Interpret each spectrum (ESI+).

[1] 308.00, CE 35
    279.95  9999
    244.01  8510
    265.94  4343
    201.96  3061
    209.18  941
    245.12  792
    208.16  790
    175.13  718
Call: Likely inorganic or metal-containing ion. (p = 0.80). Eluted at 0.7 min.

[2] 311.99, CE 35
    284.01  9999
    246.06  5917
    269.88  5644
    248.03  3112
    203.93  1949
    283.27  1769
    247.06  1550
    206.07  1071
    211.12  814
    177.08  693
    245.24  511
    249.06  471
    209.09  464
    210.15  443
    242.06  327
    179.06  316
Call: Likely inorganic or metal-containing ion. A better scan would help confirm this. (p = 0.78). Eluted at 0.6 min.

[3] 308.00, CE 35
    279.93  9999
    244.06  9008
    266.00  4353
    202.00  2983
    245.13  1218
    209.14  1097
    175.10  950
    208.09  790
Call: Likely inorganic or metal-containing ion. A better scan would help confirm this. (p = 0.78). Eluted at 0.5 min.

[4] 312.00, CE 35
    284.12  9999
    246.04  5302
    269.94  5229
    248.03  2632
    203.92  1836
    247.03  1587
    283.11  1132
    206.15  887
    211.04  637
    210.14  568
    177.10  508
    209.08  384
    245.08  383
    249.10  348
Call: Likely inorganic or metal-containing ion. A better scan would help confirm this. (p = 0.78). Eluted at 0.5 min.

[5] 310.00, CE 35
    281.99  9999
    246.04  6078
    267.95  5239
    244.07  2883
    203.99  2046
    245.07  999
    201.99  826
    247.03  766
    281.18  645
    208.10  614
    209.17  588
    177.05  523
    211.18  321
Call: Likely inorganic or metal-containing ion. A better scan would help confirm this. (p = 0.78). Eluted at 0.6 min.

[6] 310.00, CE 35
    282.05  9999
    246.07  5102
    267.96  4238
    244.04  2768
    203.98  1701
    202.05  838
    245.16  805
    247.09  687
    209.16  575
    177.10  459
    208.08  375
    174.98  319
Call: Likely inorganic or metal-containing ion. A better scan would help confirm this. (p = 0.78). Eluted at 0.6 min.

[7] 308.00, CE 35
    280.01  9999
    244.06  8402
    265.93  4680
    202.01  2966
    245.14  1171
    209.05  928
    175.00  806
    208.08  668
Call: Likely inorganic or metal-containing ion. A better scan would help confirm this. (p = 0.78). Eluted at 0.6 min.

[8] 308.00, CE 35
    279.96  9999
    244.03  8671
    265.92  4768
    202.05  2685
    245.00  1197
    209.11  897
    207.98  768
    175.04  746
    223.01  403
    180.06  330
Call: Likely inorganic or metal-containing ion. A better scan would help confirm this. (p = 0.78). Eluted at 0.5 min.

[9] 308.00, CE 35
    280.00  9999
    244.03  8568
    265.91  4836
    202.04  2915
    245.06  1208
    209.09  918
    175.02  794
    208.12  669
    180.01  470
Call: Reads as copper adduct ion (CuC4H16NO9Na+). (p = 0.55). Eluted at 0.6 min.

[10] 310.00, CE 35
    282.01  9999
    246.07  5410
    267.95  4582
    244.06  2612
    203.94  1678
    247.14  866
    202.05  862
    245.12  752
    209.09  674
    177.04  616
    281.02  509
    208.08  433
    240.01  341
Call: Likely inorganic or metal-containing ion. A better scan would help confirm this. (p = 0.78). Eluted at 0.6 min.

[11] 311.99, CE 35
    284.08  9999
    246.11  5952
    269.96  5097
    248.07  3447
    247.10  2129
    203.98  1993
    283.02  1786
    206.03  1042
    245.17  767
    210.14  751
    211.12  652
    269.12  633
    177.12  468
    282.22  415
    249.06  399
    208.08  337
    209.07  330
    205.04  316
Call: Likely inorganic or metal-containing ion. A better scan would help confirm this. (p = 0.78). Eluted at 0.7 min.

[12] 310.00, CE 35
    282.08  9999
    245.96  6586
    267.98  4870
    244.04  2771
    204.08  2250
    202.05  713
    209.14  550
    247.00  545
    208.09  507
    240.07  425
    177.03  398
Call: Likely inorganic or metal-containing ion. A better scan would help confirm this. (p = 0.78). Eluted at 0.7 min.

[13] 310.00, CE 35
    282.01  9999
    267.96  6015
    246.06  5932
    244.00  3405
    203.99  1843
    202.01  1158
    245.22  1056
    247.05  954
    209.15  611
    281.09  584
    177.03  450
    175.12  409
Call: Likely inorganic or metal-containing ion. A better scan would help confirm this. (p = 0.78). Eluted at 0.5 min.

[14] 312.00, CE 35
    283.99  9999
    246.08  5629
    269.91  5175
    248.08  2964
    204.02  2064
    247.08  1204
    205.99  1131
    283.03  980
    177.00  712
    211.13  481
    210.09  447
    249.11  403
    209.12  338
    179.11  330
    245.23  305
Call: Likely inorganic or metal-containing ion. A better scan would help confirm this. (p = 0.78). Eluted at 0.6 min.

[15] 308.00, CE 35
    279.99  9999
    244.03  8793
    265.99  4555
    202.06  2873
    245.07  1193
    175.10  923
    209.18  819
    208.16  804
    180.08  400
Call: Likely metal adduct ion. (p = 0.51). Eluted at 0.5 min.

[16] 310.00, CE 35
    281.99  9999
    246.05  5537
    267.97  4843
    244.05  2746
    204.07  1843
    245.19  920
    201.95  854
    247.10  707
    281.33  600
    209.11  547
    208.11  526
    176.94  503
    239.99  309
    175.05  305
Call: Likely inorganic or metal-containing ion. A better scan would help confirm this. (p = 0.78). Eluted at 0.6 min.

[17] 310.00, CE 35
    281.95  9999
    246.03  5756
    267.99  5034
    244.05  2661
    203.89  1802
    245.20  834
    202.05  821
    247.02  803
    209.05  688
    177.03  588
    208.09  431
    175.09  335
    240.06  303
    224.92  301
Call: Likely inorganic or metal-containing ion. A better scan would help confirm this. (p = 0.78). Eluted at 0.6 min.

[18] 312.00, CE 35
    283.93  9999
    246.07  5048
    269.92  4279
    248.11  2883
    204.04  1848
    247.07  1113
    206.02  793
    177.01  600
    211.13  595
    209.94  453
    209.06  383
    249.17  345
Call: Likely inorganic or metal-containing ion. A better scan would help confirm this. (p = 0.78). Eluted at 0.5 min.

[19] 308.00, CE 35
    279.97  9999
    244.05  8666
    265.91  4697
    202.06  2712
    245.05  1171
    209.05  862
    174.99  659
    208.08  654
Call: Likely inorganic or metal-containing ion. A better scan would help confirm this. (p = 0.78). Eluted at 0.7 min.

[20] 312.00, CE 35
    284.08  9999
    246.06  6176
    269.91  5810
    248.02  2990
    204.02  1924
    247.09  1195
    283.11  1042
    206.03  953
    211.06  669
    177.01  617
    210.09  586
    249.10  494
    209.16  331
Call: Likely inorganic or metal-containing ion. A better scan would help confirm this. (p = 0.78). Eluted at 0.7 min.

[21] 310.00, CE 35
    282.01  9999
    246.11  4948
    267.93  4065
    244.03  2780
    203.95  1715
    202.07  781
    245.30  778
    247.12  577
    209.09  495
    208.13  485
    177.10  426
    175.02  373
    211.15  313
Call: Likely inorganic or metal-containing ion. A better scan would help confirm this. (p = 0.78). Eluted at 0.7 min.

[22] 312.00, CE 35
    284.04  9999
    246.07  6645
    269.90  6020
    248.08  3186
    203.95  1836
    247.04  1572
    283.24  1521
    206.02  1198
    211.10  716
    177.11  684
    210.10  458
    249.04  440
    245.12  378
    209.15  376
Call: Likely inorganic or metal-containing ion. A better scan would help confirm this. (p = 0.78). Eluted at 0.6 min.

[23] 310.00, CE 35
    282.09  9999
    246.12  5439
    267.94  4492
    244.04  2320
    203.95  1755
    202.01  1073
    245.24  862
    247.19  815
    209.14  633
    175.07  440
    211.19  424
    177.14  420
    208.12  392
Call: Likely inorganic or metal-containing ion. A better scan would help confirm this. (p = 0.78). Eluted at 0.5 min.

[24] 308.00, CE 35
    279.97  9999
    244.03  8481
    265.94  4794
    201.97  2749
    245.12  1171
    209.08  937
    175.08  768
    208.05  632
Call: Likely inorganic or metal-containing ion. A better scan would help confirm this. (p = 0.78). Eluted at 0.6 min.

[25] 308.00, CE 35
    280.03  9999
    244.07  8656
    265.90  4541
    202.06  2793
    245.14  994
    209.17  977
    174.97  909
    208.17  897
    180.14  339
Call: Likely inorganic or metal-containing ion. A better scan would help confirm this. (p = 0.78). Eluted at 0.6 min.

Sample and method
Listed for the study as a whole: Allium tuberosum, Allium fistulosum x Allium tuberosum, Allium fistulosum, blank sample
Acquired on: LTQ-FT (Thermo Fisher Scientific)
Sample metadata: tissue: leaf; cultivar: Nakamidori; organism: Allium fistulosum x Allium tuberosum
Dataset: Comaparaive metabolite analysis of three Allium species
